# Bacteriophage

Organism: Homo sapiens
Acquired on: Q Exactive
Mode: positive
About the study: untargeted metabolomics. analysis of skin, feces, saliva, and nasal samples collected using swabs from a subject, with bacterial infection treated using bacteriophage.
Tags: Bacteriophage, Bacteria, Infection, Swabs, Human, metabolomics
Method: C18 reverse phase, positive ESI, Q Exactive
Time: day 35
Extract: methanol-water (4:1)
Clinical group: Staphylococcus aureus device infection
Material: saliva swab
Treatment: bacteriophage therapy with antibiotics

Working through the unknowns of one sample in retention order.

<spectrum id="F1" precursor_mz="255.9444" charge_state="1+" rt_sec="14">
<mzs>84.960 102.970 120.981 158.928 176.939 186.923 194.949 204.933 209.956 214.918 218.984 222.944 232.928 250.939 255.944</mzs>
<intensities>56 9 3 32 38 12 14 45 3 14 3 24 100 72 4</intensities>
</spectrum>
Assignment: Reads as inorganic or metal-containing ion. (p = 0.80)

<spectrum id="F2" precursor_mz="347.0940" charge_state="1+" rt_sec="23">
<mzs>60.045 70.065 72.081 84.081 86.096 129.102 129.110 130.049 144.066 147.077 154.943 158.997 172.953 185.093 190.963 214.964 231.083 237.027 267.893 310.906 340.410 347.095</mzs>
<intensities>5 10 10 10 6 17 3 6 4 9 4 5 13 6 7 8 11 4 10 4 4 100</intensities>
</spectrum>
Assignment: Fragments with one fitting formula: 147.077 C5H11N2O3+, 144.066 C6H10NO3+, 130.049 C5H8NO3+, 129.102 C6H13N2O+, 86.096 C5H12N+, 84.081 C5H10N+, 72.081 C4H10N+, 70.065 C4H8N+. Commonly read as 86.096 (leucine or isoleucine immonium), 84.081 (lysine or pipecolate immonium), 70.065 (proline immonium), though other structures fit. No confident formula. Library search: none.

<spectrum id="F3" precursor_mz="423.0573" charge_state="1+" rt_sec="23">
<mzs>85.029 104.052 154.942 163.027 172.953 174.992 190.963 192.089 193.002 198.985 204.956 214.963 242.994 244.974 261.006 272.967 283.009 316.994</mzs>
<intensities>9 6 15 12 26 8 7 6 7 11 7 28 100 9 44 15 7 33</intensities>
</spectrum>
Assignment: Losses from the precursor: C6H10O5 to 261.006, C6H12O6 to 242.994. Fragments with one fitting formula: 85.029 C4H5O2+. No confident formula. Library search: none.

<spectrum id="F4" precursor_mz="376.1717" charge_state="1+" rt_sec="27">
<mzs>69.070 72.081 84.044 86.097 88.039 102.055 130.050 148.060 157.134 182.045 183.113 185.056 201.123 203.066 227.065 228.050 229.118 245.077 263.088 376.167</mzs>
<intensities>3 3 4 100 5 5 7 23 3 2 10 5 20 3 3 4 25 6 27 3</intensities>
<assignment>"" "" "C4H6NO+" "C5H12N+" "C3H6NO2+" "C4H8NO2+" "C5H8NO3+" "C5H10NO4+" "" "" "C9H15N2O2+" "C7H9N2O4+" "C9H17N2O3+" "" "" "C9H10NO6+" "C10H17N2O4+" "C9H13N2O6+" "C9H15N2O7+" "C15H26N3O8+ (precursor)"</assignment>
</spectrum>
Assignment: [M+H]+ of C15H25N3O8; a weak lead is Ile-Asp-Glu, CCC(C)C(N)C(=O)NC(CC(=O)O)C(=O)NC(CCC(=O)O)C(=O)O or something close to it. Class: Polypeptides. (p = 0.52).
Structure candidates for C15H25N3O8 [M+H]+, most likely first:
- Ile-Asp-Glu, CCC(C)C(N)C(=O)NC(CC(=O)O)C(=O)NC(CCC(=O)O)C(=O)O, p=0.38
- Leu-Asp-Glu, CC(C)CC(N)C(=O)NC(CC(=O)O)C(=O)NC(CCC(=O)O)C(=O)O, p=0.05
- something else, p=0.57

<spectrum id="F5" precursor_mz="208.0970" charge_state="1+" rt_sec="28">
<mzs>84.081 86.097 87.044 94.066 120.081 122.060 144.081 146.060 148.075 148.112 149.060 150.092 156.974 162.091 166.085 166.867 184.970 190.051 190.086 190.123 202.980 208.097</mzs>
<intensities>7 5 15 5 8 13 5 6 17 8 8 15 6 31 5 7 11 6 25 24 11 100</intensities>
<assignment>"C5H10N+" "" "C4H7O2+" "C6H8N+" "C8H10N+ (C3H4O3 lost)" "C7H8NO+ (C4H6O2 lost)" "C10H10N+ (CH2O2 + H2O lost)" "C9H8NO+ (C2H6O2 lost)" "C9H10NO+ (C2H4O2 lost)" "" "C9H9O2+ (C2H5NO lost)" "C9H12NO+ (C2H2O2 lost)" "" "C10H12NO+ (CH2O2 lost)" "" "" "" "" "C11H12NO2+ (H2O lost)" "" "" "C11H14NO3+ (precursor)"</assignment>
</spectrum>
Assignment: Ion C11H14NO3+, likely [M+H]+ of C11H13NO3; structure open. (p = 0.71)

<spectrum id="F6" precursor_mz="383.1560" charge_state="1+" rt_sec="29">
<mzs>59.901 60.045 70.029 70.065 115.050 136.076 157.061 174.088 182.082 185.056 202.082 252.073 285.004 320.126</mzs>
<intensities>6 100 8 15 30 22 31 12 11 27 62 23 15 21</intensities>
<assignment>"" "C2H6NO+" "C3H4NO+" "C4H8N+" "C4H7N2O2+" "C8H10NO+" "C6H9N2O3+" "C6H12N3O3+" "C9H12NO3+" "C7H9N2O4+" "C7H12N3O4+" "C11H12N2O5+•" "" "C15H18N3O5+ (CH5NO2 lost)"</assignment>
</spectrum>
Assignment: [M+H]+ of C16H22N4O7; a weak lead is Ser-Asn-Tyr, NC(=O)CC(NC(=O)C(N)CO)C(=O)NC(Cc1ccc(O)cc1)C(=O)O or something close to it. (p = 0.63).
Structure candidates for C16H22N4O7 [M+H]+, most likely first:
- Ser-Asn-Tyr, NC(=O)CC(NC(=O)C(N)CO)C(=O)NC(Cc1ccc(O)cc1)C(=O)O, p=0.63
- something else, p=0.37

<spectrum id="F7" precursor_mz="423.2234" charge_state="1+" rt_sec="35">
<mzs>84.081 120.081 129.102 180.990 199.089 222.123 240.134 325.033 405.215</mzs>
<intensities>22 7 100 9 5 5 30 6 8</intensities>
<assignment>"C5H10N+" "C8H10N+" "C6H13N2O+" "" "" "C11H16N3O2+" "C11H18N3O3+" "" "C20H29N4O5+ (H2O lost)"</assignment>
</spectrum>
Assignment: Likely Glu-Lys-Phe, NCCCCC(NC(=O)C(N)CCC(=O)O)C(=O)NC(Cc1ccccc1)C(=O)O or a close isomer (C20H30N4O6, [M+H]+). Class: Polypeptides. (p = 0.74).
Structure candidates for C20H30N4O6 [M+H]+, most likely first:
- Glu-Lys-Phe, NCCCCC(NC(=O)C(N)CCC(=O)O)C(=O)NC(Cc1ccccc1)C(=O)O, p=0.74
- something else, p=0.26

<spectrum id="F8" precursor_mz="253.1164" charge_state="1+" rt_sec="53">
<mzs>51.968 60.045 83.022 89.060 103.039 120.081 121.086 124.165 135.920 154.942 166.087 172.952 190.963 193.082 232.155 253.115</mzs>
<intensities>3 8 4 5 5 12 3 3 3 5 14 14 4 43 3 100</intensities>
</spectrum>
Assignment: Fragments with one fitting formula: 120.081 C8H10N+, 103.039 C4H7O3+, 89.060 C4H9O2+, 60.045 C2H6NO+. Commonly read as 120.081 (phenylalanine immonium), though other structures fit. No confident formula. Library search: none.

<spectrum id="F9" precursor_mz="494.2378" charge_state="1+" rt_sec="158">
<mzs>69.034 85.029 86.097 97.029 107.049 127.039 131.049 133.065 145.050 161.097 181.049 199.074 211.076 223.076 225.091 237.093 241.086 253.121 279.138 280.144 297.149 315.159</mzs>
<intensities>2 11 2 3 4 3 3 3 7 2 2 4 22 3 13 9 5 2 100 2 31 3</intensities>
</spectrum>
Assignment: Ion C25H36NO9+, likely [M+NH4]+ of C25H32O9; structure open. Some main peaks are unassigned, so the spectrum may be mixed.

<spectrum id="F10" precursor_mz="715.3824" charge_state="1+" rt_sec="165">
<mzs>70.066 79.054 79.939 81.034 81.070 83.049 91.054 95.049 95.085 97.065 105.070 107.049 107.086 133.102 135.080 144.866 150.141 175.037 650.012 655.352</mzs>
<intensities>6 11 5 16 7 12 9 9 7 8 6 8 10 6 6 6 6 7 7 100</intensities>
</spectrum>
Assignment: Fragments with one fitting formula: 135.080 C9H11O+, 107.086 C8H11+, 107.049 C7H7O+, 105.070 C8H9+, 97.065 C6H9O+, 95.049 C6H7O+, 91.054 C7H7+, 83.049 C5H7O+, 81.070 C6H9+, 81.034 C5H5O+, 79.054 C6H7+, 70.066 C4H8N+. No confident formula. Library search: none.

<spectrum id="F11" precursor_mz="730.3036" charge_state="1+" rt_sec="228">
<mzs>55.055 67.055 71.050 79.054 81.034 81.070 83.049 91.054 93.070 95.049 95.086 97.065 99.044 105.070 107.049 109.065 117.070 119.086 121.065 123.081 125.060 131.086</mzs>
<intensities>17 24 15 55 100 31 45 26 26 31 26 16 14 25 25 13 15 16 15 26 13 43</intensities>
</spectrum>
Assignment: Fragments with one fitting formula: 131.086 C10H11+, 125.060 C7H9O2+, 123.081 C8H11O+, 121.065 C8H9O+, 119.086 C9H11+, 117.070 C9H9+, 109.065 C7H9O+, 107.049 C7H7O+, 105.070 C8H9+, 99.044 C5H7O2+, 97.065 C6H9O+, 95.086 C7H11+, 95.049 C6H7O+, 93.070 C7H9+, 91.054 C7H7+, 83.049 C5H7O+, 81.070 C6H9+, 81.034 C5H5O+, 79.054 C6H7+, 71.050 C4H7O+, 67.055 C5H7+. Commonly read as 91.054 (benzyl or tropylium), though other structures fit. Ranked ion formulas (unconfirmed): C30H53NO17P+ 0.20. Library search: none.

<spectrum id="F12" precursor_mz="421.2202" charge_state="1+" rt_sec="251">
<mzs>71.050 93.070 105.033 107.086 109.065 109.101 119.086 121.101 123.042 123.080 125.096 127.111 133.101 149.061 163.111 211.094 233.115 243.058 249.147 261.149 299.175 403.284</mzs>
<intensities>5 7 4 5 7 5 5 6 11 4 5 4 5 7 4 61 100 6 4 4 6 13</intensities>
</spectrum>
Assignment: Fragments with one fitting formula: 133.101 C10H13+, 121.101 C9H13+, 109.101 C8H13+, 109.065 C7H9O+, 107.086 C8H11+, 93.070 C7H9+. No confident formula. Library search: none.

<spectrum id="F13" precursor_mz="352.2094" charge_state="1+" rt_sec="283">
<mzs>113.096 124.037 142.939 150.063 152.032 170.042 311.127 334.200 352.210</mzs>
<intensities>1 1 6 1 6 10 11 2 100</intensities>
<assignment>"C7H13O+" "C4H7NNaO2+" "" "" "C5H7NNaO3+" "C5H9NNaO4+" "" "C17H29NNaO4+ (H2O lost)" "C17H31NNaO5+ (precursor)"</assignment>
</spectrum>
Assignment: Tentative composition C17H31NNaO5+. Class: Carboxylic acids and derivatives. (p = 0.83)

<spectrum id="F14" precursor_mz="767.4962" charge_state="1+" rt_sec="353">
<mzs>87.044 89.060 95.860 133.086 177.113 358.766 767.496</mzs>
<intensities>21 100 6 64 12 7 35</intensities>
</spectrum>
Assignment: Fragments with one fitting formula: 133.086 C6H13O3+, 89.060 C4H9O2+, 87.044 C4H7O2+. Commonly read as 133.086 (polyethylene glycol unit), 89.060 (polyethylene glycol unit), though other structures fit. No confident formula. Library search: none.

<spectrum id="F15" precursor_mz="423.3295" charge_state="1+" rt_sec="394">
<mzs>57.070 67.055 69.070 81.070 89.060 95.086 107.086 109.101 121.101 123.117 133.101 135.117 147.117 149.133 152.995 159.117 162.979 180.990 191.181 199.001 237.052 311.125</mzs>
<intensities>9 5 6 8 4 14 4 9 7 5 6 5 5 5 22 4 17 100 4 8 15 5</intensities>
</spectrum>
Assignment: Fragments with one fitting formula: 149.133 C11H17+, 135.117 C10H15+, 133.101 C10H13+, 121.101 C9H13+, 109.101 C8H13+, 95.086 C7H11+, 81.070 C6H9+, 69.070 C5H9+, 57.070 C4H9+. No confident formula. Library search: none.
